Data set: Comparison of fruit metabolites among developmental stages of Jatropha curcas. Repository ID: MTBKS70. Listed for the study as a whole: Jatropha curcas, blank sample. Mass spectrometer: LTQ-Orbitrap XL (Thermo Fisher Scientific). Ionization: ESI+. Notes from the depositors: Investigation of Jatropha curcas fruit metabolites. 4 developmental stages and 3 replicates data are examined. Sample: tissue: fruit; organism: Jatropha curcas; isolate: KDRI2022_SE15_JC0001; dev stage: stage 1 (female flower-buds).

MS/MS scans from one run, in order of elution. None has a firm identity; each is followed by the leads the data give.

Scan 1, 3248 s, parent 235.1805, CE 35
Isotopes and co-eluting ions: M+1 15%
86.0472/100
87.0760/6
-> Tentative composition C14H23N2O+.

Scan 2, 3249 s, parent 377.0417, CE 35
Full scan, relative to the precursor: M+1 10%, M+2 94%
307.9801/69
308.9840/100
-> Likely inorganic or metal-containing ion. A better scan would help confirm this.

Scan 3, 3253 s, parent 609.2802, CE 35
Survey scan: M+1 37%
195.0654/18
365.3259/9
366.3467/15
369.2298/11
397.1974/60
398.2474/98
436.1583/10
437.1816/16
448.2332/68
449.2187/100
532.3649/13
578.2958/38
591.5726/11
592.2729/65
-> [M+H]+ of C33H40N2O9; best candidate, uncertain: Reserpine, COC(=O)C1C2CC3c4[nH]c5cc(OC)ccc5c4CCN3CC2CC(OC(=O)c2cc(OC)c(OC)c(OC)c2)C1OC. A better scan would help confirm this.
Candidates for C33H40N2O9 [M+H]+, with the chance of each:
Reserpine, COC(=O)C1C2CC3c4[nH]c5cc(OC)ccc5c4CCN3CC2CC(OC(=O)c2cc(OC)c(OC)c(OC)c2)C1OC 0.52
Methoserpidine, COC(=O)C1C2CC3c4[nH]c5ccc(OC)cc5c4CCN3CC2CC(OC(=O)c2cc(OC)c(OC)c(OC)c2)C1OC 0.10
none of these 0.38
Peak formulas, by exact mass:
195.0654 C10H11O4+
398.2474 C28H32NO+
436.1583 C21H26NO9+ (loss of C12H15N)
437.1816 C22H29O9+ (loss of C11H12N2)
448.2332 C24H34NO7+ (loss of C9H7NO2)

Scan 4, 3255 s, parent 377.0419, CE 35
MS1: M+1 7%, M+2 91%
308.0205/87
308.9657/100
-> Likely inorganic or metal-containing ion. A better scan would help confirm this.

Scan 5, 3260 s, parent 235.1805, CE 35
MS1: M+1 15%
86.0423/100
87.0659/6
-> Tentative composition C14H23N2O+. A better scan would help confirm this. Some main peaks are unassigned, so the spectrum may be mixed.

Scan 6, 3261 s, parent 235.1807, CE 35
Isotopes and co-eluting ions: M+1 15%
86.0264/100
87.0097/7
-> Tentative composition C14H23N2O+. A better scan would help confirm this. Some main peaks are unassigned, so the spectrum may be mixed.

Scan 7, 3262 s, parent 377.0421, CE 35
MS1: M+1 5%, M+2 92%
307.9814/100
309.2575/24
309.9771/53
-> Likely inorganic or metal-containing ion. A better scan would help confirm this.

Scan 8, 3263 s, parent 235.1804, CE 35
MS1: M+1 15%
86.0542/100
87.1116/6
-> Tentative composition C14H23N2O+. A better scan would help confirm this. Some main peaks are unassigned, so the spectrum may be mixed.

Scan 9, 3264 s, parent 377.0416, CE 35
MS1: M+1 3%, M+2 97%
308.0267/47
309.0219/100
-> Likely inorganic or metal-containing ion. A better scan would help confirm this.

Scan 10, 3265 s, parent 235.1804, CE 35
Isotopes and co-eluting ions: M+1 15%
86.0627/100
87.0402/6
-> Tentative composition C14H23N2O+. A better scan would help confirm this. Some main peaks are unassigned, so the spectrum may be mixed.

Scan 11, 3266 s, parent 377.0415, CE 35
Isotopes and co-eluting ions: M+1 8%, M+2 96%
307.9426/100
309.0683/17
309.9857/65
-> Likely inorganic or metal-containing ion. A better scan would help confirm this.

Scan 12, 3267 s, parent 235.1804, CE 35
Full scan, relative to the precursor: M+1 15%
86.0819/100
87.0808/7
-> Tentative composition C14H23N2O+. Some main peaks are unassigned, so the spectrum may be mixed.

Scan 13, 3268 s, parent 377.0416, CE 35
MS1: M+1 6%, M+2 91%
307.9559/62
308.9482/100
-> Likely inorganic or metal-containing ion. A better scan would help confirm this.

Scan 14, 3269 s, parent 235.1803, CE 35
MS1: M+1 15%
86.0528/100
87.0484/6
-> Tentative composition C14H23N2O+. A better scan would help confirm this. Some main peaks are unassigned, so the spectrum may be mixed.

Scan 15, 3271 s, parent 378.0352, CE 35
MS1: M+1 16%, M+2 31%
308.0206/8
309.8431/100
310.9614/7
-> Likely inorganic or metal-containing ion. A better scan would help confirm this.

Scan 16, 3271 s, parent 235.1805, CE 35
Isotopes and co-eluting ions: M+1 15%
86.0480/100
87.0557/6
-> Tentative composition C14H23N2O+. A better scan would help confirm this.
Peak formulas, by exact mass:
87.0557 C3H7N2O+ (loss of C11H16)

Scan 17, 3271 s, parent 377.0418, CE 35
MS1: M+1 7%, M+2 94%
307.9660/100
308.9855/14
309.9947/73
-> Likely inorganic or metal-containing ion. A better scan would help confirm this.

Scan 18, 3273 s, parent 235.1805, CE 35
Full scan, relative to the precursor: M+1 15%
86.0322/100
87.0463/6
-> Tentative composition C14H23N2O+. Some main peaks are unassigned, so the spectrum may be mixed.

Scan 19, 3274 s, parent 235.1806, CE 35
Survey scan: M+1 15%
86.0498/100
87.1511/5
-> Tentative composition C14H23N2O+. A better scan would help confirm this. Some main peaks are unassigned, so the spectrum may be mixed.

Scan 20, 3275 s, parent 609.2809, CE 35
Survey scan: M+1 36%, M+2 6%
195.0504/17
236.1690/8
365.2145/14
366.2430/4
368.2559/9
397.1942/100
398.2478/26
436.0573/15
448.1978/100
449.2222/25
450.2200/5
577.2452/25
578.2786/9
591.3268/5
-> [M+H]+ of C33H40N2O9; best candidate, uncertain: Reserpine, COC(=O)C1C2CC3c4[nH]c5cc(OC)ccc5c4CCN3CC2CC(OC(=O)c2cc(OC)c(OC)c(OC)c2)C1OC.
Candidates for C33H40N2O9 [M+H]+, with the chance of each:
Reserpine, COC(=O)C1C2CC3c4[nH]c5cc(OC)ccc5c4CCN3CC2CC(OC(=O)c2cc(OC)c(OC)c(OC)c2)C1OC 0.56
none of these 0.44
Peak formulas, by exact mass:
195.0504 C6H11O7+
398.2478 C28H32NO+
448.1978 C23H30NO8+ (loss of C10H11NO)
449.2222 C30H29N2O2+ (loss of C3H12O7)

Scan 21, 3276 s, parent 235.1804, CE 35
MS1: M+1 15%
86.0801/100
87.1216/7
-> Tentative composition C14H23N2O+. A better scan would help confirm this. Some main peaks are unassigned, so the spectrum may be mixed.

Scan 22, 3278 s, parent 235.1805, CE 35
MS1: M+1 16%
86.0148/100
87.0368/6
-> Tentative composition C14H23N2O+. A better scan would help confirm this.

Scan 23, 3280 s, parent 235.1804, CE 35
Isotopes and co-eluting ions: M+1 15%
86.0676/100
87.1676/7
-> Tentative composition C14H23N2O+. A better scan would help confirm this. Some main peaks are unassigned, so the spectrum may be mixed.

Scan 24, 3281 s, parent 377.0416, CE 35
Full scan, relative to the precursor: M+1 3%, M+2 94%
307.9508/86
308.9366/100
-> Likely inorganic or metal-containing ion. A better scan would help confirm this.

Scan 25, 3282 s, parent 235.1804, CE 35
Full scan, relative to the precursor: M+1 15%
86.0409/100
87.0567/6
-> Tentative composition C14H23N2O+. A better scan would help confirm this. Some main peaks are unassigned, so the spectrum may be mixed.

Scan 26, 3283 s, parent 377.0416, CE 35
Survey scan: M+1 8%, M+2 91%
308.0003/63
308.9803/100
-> Likely inorganic or metal-containing ion. A better scan would help confirm this.

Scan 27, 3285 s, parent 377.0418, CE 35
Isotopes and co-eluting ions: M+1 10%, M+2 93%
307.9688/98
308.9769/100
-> Likely inorganic or metal-containing ion. A better scan would help confirm this.

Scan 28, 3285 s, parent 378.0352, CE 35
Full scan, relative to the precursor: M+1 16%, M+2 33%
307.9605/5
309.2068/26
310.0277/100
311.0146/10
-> Likely inorganic or metal-containing ion. A better scan would help confirm this.

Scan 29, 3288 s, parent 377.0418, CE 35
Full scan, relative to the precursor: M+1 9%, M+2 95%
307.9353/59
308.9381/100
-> Likely inorganic or metal-containing ion. A better scan would help confirm this.
